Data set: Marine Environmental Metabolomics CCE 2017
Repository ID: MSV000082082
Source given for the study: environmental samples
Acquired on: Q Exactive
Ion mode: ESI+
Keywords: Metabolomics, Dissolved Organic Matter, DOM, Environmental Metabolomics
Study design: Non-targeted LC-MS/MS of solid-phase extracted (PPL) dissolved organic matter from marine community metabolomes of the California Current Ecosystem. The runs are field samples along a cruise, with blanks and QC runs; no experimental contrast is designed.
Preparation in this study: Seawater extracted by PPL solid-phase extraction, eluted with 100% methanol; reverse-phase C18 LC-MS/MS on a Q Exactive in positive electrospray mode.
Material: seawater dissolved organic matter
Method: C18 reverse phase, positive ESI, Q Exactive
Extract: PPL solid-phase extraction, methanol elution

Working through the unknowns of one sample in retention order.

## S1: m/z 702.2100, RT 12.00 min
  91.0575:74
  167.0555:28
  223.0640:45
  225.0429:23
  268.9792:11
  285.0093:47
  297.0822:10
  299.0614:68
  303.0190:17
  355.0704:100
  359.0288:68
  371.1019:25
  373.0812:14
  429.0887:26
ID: Likely siloxane background ion. Estimated probability 0.95.

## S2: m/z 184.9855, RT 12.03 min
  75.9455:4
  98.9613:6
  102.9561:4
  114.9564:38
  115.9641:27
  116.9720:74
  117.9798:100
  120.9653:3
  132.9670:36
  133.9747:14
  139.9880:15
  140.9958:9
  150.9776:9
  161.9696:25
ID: Likely inorganic or metal-containing ion. Estimated probability 0.80.

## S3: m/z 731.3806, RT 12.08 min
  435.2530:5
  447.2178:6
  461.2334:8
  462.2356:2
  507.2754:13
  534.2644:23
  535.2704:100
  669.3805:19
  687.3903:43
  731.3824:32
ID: Losses from the precursor: CO2 to 687.3903. Candidate ion formulas, none certain: C44H51N4O6+, score 0.11.

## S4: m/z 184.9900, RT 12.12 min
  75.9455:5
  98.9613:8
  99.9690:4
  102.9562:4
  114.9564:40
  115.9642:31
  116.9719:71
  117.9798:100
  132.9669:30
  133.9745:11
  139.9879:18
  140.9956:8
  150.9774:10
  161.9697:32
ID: Likely inorganic or metal-containing ion. Estimated probability 0.80.

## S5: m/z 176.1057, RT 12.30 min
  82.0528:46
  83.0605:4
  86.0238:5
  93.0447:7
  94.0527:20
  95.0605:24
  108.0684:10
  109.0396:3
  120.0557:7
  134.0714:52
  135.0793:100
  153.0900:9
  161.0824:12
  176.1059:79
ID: By mass alone: 161.0824 C8H9N4+, 134.0714 C7H8N3+, 120.0557 C6H6N3+.

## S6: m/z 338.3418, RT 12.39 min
  81.0701:37 (C6H9+)
  83.0857:63 (C6H11+)
  95.0856:41 (C7H11+)
  97.1013:61 (C7H13+)
  109.1013:36 (C8H13+)
  111.0806:22 (C7H11O+)
  111.1170:30 (C8H15+)
  114.0916:21 (C6H12NO+)
  121.1012:28 (C9H13+)
  135.1169:33 (C10H15+)
  149.1328:27 (C11H17+)
  303.3048:38 (C22H39+ loss of H2O + NH3)
  321.3158:41 (C22H41O+ loss of NH3)
  338.3420:100 (precursor)
ID: C22H44NO+; most likely C22H43NO as [M+H]+. No structure assigned. Estimated probability 0.98.

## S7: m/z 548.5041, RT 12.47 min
  81.0701:82 (C6H9+)
  95.0856:48 (C7H11+)
  105.0699:21 (C8H9+)
  109.1013:19 (C8H13+)
  119.0858:21 (C9H11+)
  131.0857:24 (C10H11+)
  145.1014:31 (C11H13+)
  159.1170:28 (C12H15+)
  173.1326:26 (C13H17+)
  256.2641:57 (C16H34NO+)
  257.2266:60 (C19H29+)
  274.2528:100 (C19H32N+)
  275.2377:19 (C19H31O+)
  292.2637:28 (C19H34NO+)
ID: Tentatively the lipid Cer 35:3;O2 (C35H65NO3, [M+H]+). Estimated probability 0.83.

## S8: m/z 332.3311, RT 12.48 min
  91.0543:40 (C7H7+)
  240.2687:24 (C16H34N+ loss of C7H8)
  332.3312:100 (precursor)
ID: Tentatively Benzyl-dimethyl-tetradecylammonium, CCCCCCCCCCCCCC[N+](C)(C)Cc1ccccc1 or a related isomer (C23H42N, [M]+). Estimated probability 0.58.
Structure candidates, most likely first: Benzyl-dimethyl-tetradecylammonium, CCCCCCCCCCCCCC[N+](C)(C)Cc1ccccc1 as [M]+ 0.58; Piptamine(antibiotic), CCCCCCCCCCCCCCCN(C)Cc1ccccc1 as [M+H]+ 0.03; N-benzyl-14-methylpentadecan-1-amine, CC(C)CCCCCCCCCCCCCNCc1ccccc1 as [M+H]+ 0.03; not listed 0.36
